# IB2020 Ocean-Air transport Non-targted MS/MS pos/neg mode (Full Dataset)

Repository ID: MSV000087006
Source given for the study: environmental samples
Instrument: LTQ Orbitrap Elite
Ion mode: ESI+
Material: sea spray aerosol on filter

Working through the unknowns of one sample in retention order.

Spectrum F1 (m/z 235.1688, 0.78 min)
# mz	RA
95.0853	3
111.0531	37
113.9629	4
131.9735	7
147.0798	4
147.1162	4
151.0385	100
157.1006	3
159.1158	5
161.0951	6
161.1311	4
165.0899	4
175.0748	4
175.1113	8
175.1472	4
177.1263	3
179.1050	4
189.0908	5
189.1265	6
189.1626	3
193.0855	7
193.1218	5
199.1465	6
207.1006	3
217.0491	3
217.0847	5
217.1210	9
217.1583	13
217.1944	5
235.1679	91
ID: Ion formula probably C15H23O2+. Possibly formed in the source.

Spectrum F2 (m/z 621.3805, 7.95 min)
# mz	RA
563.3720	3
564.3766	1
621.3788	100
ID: The ion is C29H58NaO12+. Another ion of the same compound would help confirm this.

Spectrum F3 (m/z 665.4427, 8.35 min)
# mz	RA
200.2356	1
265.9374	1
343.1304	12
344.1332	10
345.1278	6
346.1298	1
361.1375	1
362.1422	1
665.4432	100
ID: The ion is C32H66NaO12+. Another ion of the same compound would help confirm this.

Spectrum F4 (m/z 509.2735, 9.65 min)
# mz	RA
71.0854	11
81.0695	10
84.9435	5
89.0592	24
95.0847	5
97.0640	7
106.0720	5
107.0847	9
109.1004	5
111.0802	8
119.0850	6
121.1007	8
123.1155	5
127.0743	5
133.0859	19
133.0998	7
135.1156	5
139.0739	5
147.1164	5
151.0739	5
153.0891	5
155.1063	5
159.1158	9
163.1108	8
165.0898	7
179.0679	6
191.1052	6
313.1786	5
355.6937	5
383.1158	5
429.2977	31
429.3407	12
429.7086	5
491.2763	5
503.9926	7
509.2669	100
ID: Small ions: 163.1108 C11H15O+, 159.1158 C12H15+, 155.1063 C9H15O2+, 147.1164 C11H15+, 133.0859 C6H13O3+, 121.1007 C9H13+, 119.0850 C9H11+, 111.0802 C7H11O+, 109.1004 C8H13+, 107.0847 C8H11+, 97.0640 C6H9O+, 95.0847 C7H11+, 89.0592 C4H9O2+, 81.0695 C6H9+, 71.0854 C5H11+. Often a marker: 133.0859 (polyethylene glycol unit), 89.0592 (polyethylene glycol unit); isomers are possible.

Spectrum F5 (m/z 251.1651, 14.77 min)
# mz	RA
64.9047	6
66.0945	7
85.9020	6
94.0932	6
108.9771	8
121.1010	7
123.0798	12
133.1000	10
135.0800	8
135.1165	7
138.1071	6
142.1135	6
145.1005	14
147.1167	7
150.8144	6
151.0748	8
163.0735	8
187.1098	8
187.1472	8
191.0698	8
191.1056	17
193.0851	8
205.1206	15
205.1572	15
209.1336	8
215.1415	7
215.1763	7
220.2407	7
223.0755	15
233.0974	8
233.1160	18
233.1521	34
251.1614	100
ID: Small ions: 151.0748 C9H11O2+, 147.1167 C11H15+, 145.1005 C11H13+, 135.1165 C10H15+, 135.0800 C9H11O+, 123.0798 C8H11O+, 121.1010 C9H13+.

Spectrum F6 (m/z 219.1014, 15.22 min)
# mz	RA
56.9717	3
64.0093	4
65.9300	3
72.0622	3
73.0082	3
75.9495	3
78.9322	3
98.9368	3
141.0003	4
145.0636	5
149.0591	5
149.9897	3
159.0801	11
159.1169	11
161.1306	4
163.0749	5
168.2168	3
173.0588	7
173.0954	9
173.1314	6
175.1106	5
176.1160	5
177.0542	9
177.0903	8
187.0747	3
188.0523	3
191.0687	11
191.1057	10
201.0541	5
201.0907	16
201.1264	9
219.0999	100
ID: Ion formula probably C13H15O3+. This scan alone may not settle the call.
Fragment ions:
- m/z 145.0636 C10H9O+ loss of C3H6O2
- m/z 149.0591 C9H9O2+ loss of C4H6O
- m/z 159.0801 C11H11O+ loss of C2H4O2
- m/z 163.0749 C10H11O2+ loss of C3H4O
- m/z 173.0588 C11H9O2+ loss of C2H6O
- m/z 173.0954 C12H13O+ loss of CH2O2
- m/z 175.1106 C12H15O+ loss of CO2
- m/z 177.0542 C10H9O3+ loss of C3H6
- m/z 177.0903 C11H13O2+ loss of C2H2O
- m/z 187.0747 C12H11O2+ loss of CH4O
- m/z 191.0687 C11H11O3+ loss of C2H4
- m/z 191.1057 C12H15O2+ loss of CO
- m/z 201.0907 C13H13O2+ loss of H2O
- m/z 219.0999 precursor
